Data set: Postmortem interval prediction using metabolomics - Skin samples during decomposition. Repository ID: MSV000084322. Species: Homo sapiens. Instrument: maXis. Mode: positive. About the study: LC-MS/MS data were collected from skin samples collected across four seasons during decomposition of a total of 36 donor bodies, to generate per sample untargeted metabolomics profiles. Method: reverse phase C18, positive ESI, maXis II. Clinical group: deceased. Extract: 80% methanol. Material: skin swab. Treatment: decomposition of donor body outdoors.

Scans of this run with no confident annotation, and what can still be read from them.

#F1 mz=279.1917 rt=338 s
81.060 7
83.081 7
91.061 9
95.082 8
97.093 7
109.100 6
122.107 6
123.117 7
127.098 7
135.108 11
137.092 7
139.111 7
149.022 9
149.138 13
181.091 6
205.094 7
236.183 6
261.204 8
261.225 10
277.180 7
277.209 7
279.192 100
Fragments with one fitting formula: 149.138 C5H17N4O+.

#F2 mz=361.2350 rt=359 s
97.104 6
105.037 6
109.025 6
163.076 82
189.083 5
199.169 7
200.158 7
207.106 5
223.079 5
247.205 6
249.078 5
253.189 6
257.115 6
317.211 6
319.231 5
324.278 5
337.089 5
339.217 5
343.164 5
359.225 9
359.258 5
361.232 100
Candidate ion formulas, none certain: C22H33O4+, score 0.84. Under C22H33O4+: peaks explained: 319.231 C20H31O3+, 317.211 C20H29O3+, 247.205 C17H27O+, 199.169 C12H23O2+, 163.076 C10H11O2+.

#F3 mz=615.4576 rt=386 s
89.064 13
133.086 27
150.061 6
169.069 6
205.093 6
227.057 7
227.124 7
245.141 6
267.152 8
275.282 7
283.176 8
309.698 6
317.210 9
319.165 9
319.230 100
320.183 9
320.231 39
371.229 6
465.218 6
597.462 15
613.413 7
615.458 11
Ion formula probably C36H64NaO6+. A better scan would help confirm this.
Peak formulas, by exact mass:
- 615.458 = precursor
- 319.230 = C20H31O3+
- 245.141 = C12H21O5+
- 227.124 = C10H20NaO4+
- 227.057 = C10H11O6+
- 169.069 = C5H13O6+

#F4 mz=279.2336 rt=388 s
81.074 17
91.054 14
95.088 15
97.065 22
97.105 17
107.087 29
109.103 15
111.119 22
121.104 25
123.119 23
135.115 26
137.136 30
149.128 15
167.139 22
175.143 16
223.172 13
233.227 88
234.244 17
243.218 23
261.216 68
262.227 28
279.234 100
Ion formula probably C18H31O2+. Some main peaks are unassigned, so the spectrum may be mixed.

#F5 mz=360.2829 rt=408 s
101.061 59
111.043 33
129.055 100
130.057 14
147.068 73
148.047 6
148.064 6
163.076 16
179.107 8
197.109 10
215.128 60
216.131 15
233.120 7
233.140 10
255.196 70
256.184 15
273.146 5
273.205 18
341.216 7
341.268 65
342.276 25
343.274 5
Precursor loses H2O to 342.276. Candidate ion formulas, none certain: C18H38N3O4+, score 0.72. The first would be C18H37N3O4 as [M+H]+. Under C18H38N3O4+: peaks explained: 342.276 C18H36N3O3+, 273.205 C15H29O4+, 255.196 C15H27O3+, 215.128 C11H19O4+, 179.107 C11H15O2+, 163.076 C10H11O2+, 129.055 C6H9O3+, 101.061 C5H9O2+.

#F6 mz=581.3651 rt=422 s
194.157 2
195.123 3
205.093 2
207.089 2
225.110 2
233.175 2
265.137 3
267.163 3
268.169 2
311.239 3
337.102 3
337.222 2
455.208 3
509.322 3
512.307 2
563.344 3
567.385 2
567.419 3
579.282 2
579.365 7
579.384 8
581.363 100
Ion formula probably C30H54NaO9+. This ion alone may not settle the call.

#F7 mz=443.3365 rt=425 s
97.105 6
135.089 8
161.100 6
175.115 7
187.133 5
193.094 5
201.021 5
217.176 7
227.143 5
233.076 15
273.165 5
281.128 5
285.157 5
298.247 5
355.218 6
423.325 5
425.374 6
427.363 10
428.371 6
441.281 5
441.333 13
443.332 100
Ion formula probably C23H48NaO6+. This ion alone may not settle the call.

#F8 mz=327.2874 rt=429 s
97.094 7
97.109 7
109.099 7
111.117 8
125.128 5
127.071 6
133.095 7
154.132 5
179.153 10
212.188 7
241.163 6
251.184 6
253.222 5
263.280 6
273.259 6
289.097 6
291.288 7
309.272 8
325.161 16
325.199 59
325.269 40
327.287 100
Fragments with one fitting formula: 111.117 C8H15+.
